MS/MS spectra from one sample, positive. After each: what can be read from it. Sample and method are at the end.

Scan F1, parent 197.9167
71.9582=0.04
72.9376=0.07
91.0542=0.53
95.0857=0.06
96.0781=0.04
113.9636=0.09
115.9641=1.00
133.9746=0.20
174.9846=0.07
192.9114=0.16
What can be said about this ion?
Reads as inorganic or metal-containing ion. RT = 4.3 min

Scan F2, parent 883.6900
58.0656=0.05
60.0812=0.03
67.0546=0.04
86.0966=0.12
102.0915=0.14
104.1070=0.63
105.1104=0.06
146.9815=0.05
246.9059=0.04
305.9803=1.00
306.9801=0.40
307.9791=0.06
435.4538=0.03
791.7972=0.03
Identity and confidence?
Not annotated. RT = 8.5 min

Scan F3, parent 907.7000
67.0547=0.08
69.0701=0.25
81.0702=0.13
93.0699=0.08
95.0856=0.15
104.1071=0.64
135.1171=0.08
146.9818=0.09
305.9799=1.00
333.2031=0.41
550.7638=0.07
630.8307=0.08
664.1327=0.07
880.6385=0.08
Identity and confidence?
Ion formula probably C55H96NaO8+. This scan alone may not settle the call. RT = 8.9 min

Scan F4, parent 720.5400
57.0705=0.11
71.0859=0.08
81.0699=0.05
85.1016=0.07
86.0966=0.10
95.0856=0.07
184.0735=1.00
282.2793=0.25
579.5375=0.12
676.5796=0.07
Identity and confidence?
Unknown. RT = 9.0 min

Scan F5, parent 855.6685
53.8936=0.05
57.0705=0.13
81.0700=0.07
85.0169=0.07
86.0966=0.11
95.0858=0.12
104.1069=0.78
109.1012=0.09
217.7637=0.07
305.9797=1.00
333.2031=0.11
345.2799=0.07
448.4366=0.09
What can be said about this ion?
Unassigned. RT = 9.2 min

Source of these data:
Acquired on: Q Exactive
Run type: blank
Title: ABX 3D Mouse Plates 22-28
Tags: 3DMouse
